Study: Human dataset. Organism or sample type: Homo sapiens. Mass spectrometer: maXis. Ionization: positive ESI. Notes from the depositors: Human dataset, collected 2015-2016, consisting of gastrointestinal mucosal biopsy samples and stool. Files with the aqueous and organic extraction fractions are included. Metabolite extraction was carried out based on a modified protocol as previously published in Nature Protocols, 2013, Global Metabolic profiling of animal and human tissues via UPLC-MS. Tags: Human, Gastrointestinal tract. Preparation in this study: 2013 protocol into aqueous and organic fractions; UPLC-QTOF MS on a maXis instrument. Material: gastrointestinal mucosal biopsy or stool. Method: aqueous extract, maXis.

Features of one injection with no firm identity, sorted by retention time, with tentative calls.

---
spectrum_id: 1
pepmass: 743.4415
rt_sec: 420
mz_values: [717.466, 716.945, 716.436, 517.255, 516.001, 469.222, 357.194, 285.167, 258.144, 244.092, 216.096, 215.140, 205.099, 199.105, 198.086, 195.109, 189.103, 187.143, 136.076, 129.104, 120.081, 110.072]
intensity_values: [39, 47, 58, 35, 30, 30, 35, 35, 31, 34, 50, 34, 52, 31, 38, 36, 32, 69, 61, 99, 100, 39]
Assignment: By mass alone: 120.081 C8H10N+. Often a marker: 120.081 (phenylalanine immonium); isomers are possible.

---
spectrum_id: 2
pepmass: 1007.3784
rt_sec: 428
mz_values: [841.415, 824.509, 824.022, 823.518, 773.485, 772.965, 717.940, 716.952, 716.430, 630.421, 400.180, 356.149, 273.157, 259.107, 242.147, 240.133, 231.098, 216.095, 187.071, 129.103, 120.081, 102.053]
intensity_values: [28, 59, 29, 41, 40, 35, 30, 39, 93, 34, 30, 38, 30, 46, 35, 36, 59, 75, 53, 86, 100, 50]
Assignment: By mass alone: 129.103 C6H13N2O+, 120.081 C8H10N+. Often a marker: 120.081 (phenylalanine immonium); isomers are possible.

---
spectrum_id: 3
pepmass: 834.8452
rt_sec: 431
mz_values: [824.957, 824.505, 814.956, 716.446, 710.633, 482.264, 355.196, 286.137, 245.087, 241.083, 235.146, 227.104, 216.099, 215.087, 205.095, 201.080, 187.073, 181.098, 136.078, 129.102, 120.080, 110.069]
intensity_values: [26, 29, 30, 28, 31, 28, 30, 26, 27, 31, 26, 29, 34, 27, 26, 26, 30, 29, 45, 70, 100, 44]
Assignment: By mass alone: 120.080 C8H10N+. Often a marker: 120.080 (phenylalanine immonium); isomers are possible.

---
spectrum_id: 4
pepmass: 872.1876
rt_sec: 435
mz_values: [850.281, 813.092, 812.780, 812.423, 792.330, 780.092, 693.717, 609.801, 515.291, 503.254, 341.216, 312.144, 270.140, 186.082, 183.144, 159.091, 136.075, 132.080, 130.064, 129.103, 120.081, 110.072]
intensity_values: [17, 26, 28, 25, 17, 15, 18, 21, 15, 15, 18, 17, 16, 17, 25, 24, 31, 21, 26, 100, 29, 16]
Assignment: By mass alone: 129.103 C6H13N2O+, 120.081 C8H10N+. Often a marker: 120.081 (phenylalanine immonium); isomers are possible.

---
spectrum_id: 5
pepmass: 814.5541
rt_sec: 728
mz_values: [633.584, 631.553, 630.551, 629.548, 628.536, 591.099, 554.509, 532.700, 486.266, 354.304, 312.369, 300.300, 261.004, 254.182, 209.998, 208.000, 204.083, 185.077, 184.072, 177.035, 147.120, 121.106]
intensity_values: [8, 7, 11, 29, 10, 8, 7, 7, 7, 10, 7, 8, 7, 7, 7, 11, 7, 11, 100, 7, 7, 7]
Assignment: Best ion formula, uncertain: C44H81NO10P+. Likely class: Glycerophospholipids.
Annotated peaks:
- 633.584 C41H77O4+ (loss of C3H4NO6P)
- 629.548 C41H73O4+ (loss of C3H8NO6P)
- 208.000 C5H7NO6P+
- 184.072 C5H15NO4P+

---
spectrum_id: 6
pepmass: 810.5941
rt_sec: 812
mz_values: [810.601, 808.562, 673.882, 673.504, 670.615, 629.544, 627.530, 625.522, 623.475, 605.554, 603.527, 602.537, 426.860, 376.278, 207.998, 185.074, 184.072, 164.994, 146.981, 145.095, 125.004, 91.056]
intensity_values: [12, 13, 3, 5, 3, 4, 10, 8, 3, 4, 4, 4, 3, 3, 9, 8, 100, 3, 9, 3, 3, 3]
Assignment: Probably PC 38:4, C46H84NO8P, as [M+H]+.
Annotated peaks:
- 810.601 C46H85NO8P+ (precursor)
- 625.522 C41H69O4+ (loss of C5H16NO4P)
- 184.072 C5H15NO4P+
